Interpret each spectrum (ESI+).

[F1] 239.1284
# tall (> 20 %)
163.0758 [C10H11O2+ (loss of C3H8O2)]
# medium (5–20 %)
221.1464,217.0731,217.0121,179.1744,175.1039,164.0861,164.0615,137.0946 [C9H13O+],117.0886,107.0818,105.0326 [C7H5O+],97.1000 [C7H13+],93.0758
ID: Likely formula C13H18O4 ([M+H]+, ion C13H19O4+). Class: Benzene and substituted derivatives. A better scan would help confirm this. RT 269 s.
Chance of each structure for C13H18O4 [M+H]+: 0.30 1-(2-hydroxypropoxy)propan-2-yl benzoate, CC(O)COCC(C)OC(=O)c1ccccc1 | 0.11 3-(3-hydroxypropoxy)propyl benzoate, O=C(OCCCOCCCO)c1ccccc1 | 0.05 2-(2-hydroxypropoxy)propyl benzoate, CC(O)COC(C)COC(=O)c1ccccc1 | 0.05 1-(1-hydroxypropan-2-yloxy)propan-2-yl benzoate, CC(CO)OCC(C)OC(=O)c1ccccc1 | 0.03 2-(1-hydroxypropan-2-yloxy)propyl benzoate, CC(CO)OC(C)COC(=O)c1ccccc1 | 0.46 none of these

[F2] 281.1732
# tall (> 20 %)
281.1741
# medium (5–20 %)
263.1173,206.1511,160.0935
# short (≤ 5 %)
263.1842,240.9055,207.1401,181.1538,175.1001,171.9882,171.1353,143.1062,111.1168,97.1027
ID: Best ion formula, uncertain: C16H25O4+. This spectrum alone may not be enough to confirm it. RT 271 s.

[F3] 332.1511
# tall (> 20 %)
149.0603 [C9H9O2+]
# medium (5–20 %)
317.1879,315.0287,301.1053 [C17H17O5+ (loss of CH5N)],295.1914,277.2002,183.0661 [C9H11O4+],177.0889,151.1003,151.0673,150.0533 [C8H8NO2+],143.1040,131.0369,105.0366
ID: Best ion formula, uncertain: C18H22NO5+. A better scan would help confirm this. RT 273 s.

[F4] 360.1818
# tall (> 20 %)
164.0835,163.0761 [C10H11O2+]
# medium (5–20 %)
360.1851 [C20H26NO5+ precursor],343.2104,341.1375,249.1123 [C14H17O4+],245.1444,209.1091,201.1165,175.0998,173.1043,137.0959 [C9H13O+],106.0293 [C6H4NO+],105.0348 [C7H5O+]
ID: Best ion formula, uncertain: C20H26NO5+. A better scan would help confirm this. RT 273 s.

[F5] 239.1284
# tall (> 20 %)
163.0769 [C10H11O2+ (loss of C3H8O2)]
# medium (5–20 %)
239.1302 [C13H19O4+ precursor],205.1190,201.1042,197.0411,164.0821,164.0183,127.0571,125.0977 [C8H13O+],118.1011,107.0831,105.0357,97.1051,95.0926
ID: Likely formula C13H18O4 ([M+H]+, ion C13H19O4+). Class: Benzene and substituted derivatives. A better scan would help confirm this. RT 273 s.
Chance of each structure for C13H18O4 [M+H]+: 0.30 1-(2-hydroxypropoxy)propan-2-yl benzoate, CC(O)COCC(C)OC(=O)c1ccccc1 | 0.11 3-(3-hydroxypropoxy)propyl benzoate, O=C(OCCCOCCCO)c1ccccc1 | 0.05 2-(2-hydroxypropoxy)propyl benzoate, CC(O)COC(C)COC(=O)c1ccccc1 | 0.05 1-(1-hydroxypropan-2-yloxy)propan-2-yl benzoate, CC(CO)OCC(C)OC(=O)c1ccccc1 | 0.03 2-(1-hydroxypropan-2-yloxy)propyl benzoate, CC(CO)OC(C)COC(=O)c1ccccc1 | 0.46 none of these

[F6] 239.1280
# tall (> 20 %)
164.0869,163.0757 [C10H11O2+ (loss of C3H8O2)],105.0321 [C7H5O+]
# medium (5–20 %)
223.1212,217.0903,205.1060,193.1623,183.0743,121.0972,117.0872,111.1197,107.0855 [C8H11+],101.0619
# short (≤ 5 %)
164.0439
ID: Likely formula C13H18O4 ([M+H]+, ion C13H19O4+). Class: Benzene and substituted derivatives. A better scan would help confirm this. RT 274 s.
Chance of each structure for C13H18O4 [M+H]+: 0.29 1-(2-hydroxypropoxy)propan-2-yl benzoate, CC(O)COCC(C)OC(=O)c1ccccc1 | 0.06 1-(1-hydroxypropan-2-yloxy)propan-2-yl benzoate, CC(CO)OCC(C)OC(=O)c1ccccc1 | 0.65 none of these

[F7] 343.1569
# tall (> 20 %)
164.0764,163.0760 [C10H11O2+]
# medium (5–20 %)
281.2021,194.0526,164.0224,105.0352 [C7H5O+]
# short (≤ 5 %)
324.2061,309.1182,301.1183,287.1729,263.0820,255.0846,149.0236 [C8H5O3+],99.0696
ID: Tentatively Di(propylene glycol) dibenzoate, CC(COCC(C)OC(=O)c1ccccc1)OC(=O)c1ccccc1 (C20H22O5, [M+H]+). A better scan would help confirm this. RT 274 s.
Chance of each structure for C20H22O5 [M+H]+: 0.51 Di(propylene glycol) dibenzoate, CC(COCC(C)OC(=O)c1ccccc1)OC(=O)c1ccccc1 | 0.07 2-(2-benzoyloxypropoxy)propyl benzoate, CC(COC(=O)c1ccccc1)OCC(C)OC(=O)c1ccccc1 | 0.06 3-(3-benzoyloxypropoxy)propyl benzoate, O=C(OCCCOCCCOC(=O)c1ccccc1)c1ccccc1 | 0.36 none of these

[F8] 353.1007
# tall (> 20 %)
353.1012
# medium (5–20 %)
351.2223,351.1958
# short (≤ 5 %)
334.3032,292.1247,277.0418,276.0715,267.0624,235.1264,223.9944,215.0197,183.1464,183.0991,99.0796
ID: Best ion formula, uncertain: C18H18NaO6+. This ion alone may not settle the call. RT 277 s.

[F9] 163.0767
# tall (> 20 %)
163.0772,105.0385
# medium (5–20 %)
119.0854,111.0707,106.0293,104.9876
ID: The ion is C10H11O2+. A better scan would help confirm this. RT 278 s.

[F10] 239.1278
# tall (> 20 %)
163.0743 [C10H11O2+ (loss of C3H8O2)],105.0328 [C7H5O+]
# medium (5–20 %)
239.1267 [C13H19O4+ precursor],229.0819,227.0644,221.0857,215.0177,164.0788,159.0758,135.0867,123.1182 [C9H15+],106.0380,99.0881,83.0862 [C6H11+]
ID: Likely formula C13H18O4 ([M+H]+, ion C13H19O4+). RT 279 s.

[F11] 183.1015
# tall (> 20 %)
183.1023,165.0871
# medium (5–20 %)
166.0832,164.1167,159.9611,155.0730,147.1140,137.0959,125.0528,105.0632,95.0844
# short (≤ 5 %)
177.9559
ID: The ion is C10H15O3+. RT 279 s.

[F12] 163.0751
# tall (> 20 %)
163.0737 [C10H11O2+ precursor],105.0353 [C7H5O+ (loss of C3H6O)]
# medium (5–20 %)
154.9822,131.0873,122.0991
ID: Likely formula C10H10O2 ([M+H]+, ion C10H11O2+). RT 280 s.
Chance of each structure for C10H10O2 [M+H]+: 0.25 Benzoylacetone, CC(=O)CC(=O)c1ccccc1 | 0.13 Allyl benzoate, C=CCOC(=O)c1ccccc1 | 0.07 1-(7-methoxycyclohepta-1,3,4,6-tetraen-1-yl)ethanone, COC1=CC=C=CC=C1C(C)=O | 0.55 none of these

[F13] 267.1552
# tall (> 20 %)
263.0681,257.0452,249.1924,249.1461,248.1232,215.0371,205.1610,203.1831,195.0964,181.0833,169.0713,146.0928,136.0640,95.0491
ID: Best ion formula, uncertain: C15H23O4+. A better scan would help confirm this. RT 280 s.

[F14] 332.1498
# tall (> 20 %)
313.2068,189.1137 [C9H17O4+],165.0557 [C9H9O3+],149.0588 [C9H9O2+]
# medium (5–20 %)
313.1260,295.2314,295.2073,279.2324,277.2122,203.1297,150.0587,149.0161,125.1023,105.0395
ID: Best ion formula, uncertain: C18H22NO5+. RT 283 s.

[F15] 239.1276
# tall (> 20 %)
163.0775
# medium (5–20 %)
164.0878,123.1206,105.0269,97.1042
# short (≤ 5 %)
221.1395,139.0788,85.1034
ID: The ion is C13H19O4+. A better scan would help confirm this. Some main peaks are unassigned, so the spectrum may be mixed. RT 286 s.

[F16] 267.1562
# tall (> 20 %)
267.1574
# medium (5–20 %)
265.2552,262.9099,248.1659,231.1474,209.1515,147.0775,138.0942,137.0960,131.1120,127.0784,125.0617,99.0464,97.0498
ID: Best ion formula, uncertain: C15H23O4+. A better scan would help confirm this. RT 287 s.

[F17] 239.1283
# tall (> 20 %)
163.0760 [C10H11O2+ (loss of C3H8O2)]
# medium (5–20 %)
239.1275 [C13H19O4+ precursor],237.1070,223.1379,199.0631,193.1583,183.0641 [C9H11O4+ (loss of C4H8)],169.1267,164.0866,163.0301,117.0801,109.0671,105.0394,95.0881
ID: Likely formula C13H18O4 ([M+H]+, ion C13H19O4+). A better scan would help confirm this. RT 288 s.

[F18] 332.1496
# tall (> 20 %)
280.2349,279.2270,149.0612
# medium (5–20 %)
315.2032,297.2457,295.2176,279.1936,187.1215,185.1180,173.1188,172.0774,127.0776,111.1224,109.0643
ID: Best ion formula, uncertain: C18H22NO5+. A better scan would help confirm this. RT 290 s.

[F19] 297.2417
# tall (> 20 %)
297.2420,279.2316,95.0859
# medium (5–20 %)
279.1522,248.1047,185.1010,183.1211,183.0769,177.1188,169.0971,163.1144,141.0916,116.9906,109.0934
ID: Best ion formula, uncertain: C18H33O3+. RT 290 s.

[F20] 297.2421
# tall (> 20 %)
280.2292,279.2293 [C18H31O2+ (loss of H2O)]
# medium (5–20 %)
281.2469,261.2051,257.2462,243.2074,197.0173,189.1065,183.1275,177.1336,128.0421,107.0870 [C8H11+],95.0745,92.0541
ID: Best ion formula, uncertain: C18H33O3+. RT 292 s.

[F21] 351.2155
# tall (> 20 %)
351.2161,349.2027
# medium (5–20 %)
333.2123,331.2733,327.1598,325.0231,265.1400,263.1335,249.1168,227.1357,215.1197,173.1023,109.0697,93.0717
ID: Best ion formula, uncertain: C20H31O5+. A better scan would help confirm this. RT 293 s.

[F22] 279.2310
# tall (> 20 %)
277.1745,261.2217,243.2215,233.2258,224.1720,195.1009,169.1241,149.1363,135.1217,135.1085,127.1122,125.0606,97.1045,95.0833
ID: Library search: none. Tentative formulas, best first: C18H31O2+ 0.61. Under C18H31O2+: peaks explained: 261.2217 C18H29O+, 233.2258 C17H29+, 169.1241 C10H17O2+, 127.1122 C8H15O+, 125.0606 C7H9O2+. Mass differences fit H2O to 261.2217, CH2O2 to 233.2258. RT 294 s.

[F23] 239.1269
# tall (> 20 %)
203.1865,164.0803,163.0750 [C10H11O2+ (loss of C3H8O2)],105.0173 [C3H5O4+]
# medium (5–20 %)
203.1245,202.1317,199.0330,197.0575,177.1308,161.1361,117.0915 [C6H13O2+],105.0938,79.0541 [C6H7+]
# short (≤ 5 %)
125.1138
ID: Likely formula C13H18O4 ([M+H]+, ion C13H19O4+). Class: Benzene and substituted derivatives. A better scan would help confirm this. RT 295 s.
Chance of each structure for C13H18O4 [M+H]+: 0.30 1-(2-hydroxypropoxy)propan-2-yl benzoate, CC(O)COCC(C)OC(=O)c1ccccc1 | 0.11 3-(3-hydroxypropoxy)propyl benzoate, O=C(OCCCOCCCO)c1ccccc1 | 0.05 2-(2-hydroxypropoxy)propyl benzoate, CC(O)COC(C)COC(=O)c1ccccc1 | 0.05 1-(1-hydroxypropan-2-yloxy)propan-2-yl benzoate, CC(CO)OCC(C)OC(=O)c1ccccc1 | 0.03 2-(1-hydroxypropan-2-yloxy)propyl benzoate, CC(CO)OC(C)COC(=O)c1ccccc1 | 0.46 none of these

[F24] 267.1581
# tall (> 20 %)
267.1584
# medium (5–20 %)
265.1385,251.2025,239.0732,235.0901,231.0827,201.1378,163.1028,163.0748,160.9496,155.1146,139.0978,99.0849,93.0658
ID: Best ion formula, uncertain: C15H23O4+. A better scan would help confirm this. RT 296 s.

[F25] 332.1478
# tall (> 20 %)
149.0589 [C9H9O2+]
# medium (5–20 %)
326.9840,321.1269,315.1267,285.0956,279.2415,266.2266,197.1261,189.1185,172.1096,150.0669,149.0142,133.0792,105.0403
ID: Best ion formula, uncertain: C18H22NO5+. RT 299 s.

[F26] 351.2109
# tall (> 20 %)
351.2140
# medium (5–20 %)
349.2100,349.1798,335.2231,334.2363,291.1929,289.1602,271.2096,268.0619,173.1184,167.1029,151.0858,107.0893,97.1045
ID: Best ion formula, uncertain: C18H32NaO5+. This ion alone may not settle the call. RT 299 s.

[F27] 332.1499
# tall (> 20 %)
149.0612 [C9H9O2+]
# medium (5–20 %)
279.2324,277.2030,253.1973,245.0673,229.0770,190.0371,189.1095,150.0671,150.0421,149.0315,125.0973 [C8H13O+],105.0365
# short (≤ 5 %)
294.2081
ID: Best ion formula, uncertain: C18H22NO5+. RT 301 s.

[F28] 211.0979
# tall (> 20 %)
149.0612 [C9H9O2+ from *CCOC(=O)c1ccccc1],105.0378
# medium (5–20 %)
150.0624,141.0534 [C7H9O3+ (loss of C4H6O)],137.1365,106.0361
ID: Likely 2-(2-Hydroxyethoxy)ethyl benzoate, O=C(OCCOCCO)c1ccccc1 (C11H14O4, [M+H]+). Class: Benzene and substituted derivatives. A better scan would help confirm this. RT 302 s.
Chance of each structure for C11H14O4 [M+H]+: 0.76 2-(2-Hydroxyethoxy)ethyl benzoate, O=C(OCCOCCO)c1ccccc1 | 0.24 none of these

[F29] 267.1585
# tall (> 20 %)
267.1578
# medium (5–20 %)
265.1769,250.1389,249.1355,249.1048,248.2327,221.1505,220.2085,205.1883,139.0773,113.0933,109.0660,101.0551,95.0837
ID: Best ion formula, uncertain: C15H23O4+. A better scan would help confirm this. RT 302 s.

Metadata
Organism: Homo sapiens
Acquired on: maXis
Clinical group: deceased
Material: skin swab
Method: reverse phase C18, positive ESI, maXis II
Treatment: decomposition of donor body outdoors
Extract: 80% methanol
Dataset: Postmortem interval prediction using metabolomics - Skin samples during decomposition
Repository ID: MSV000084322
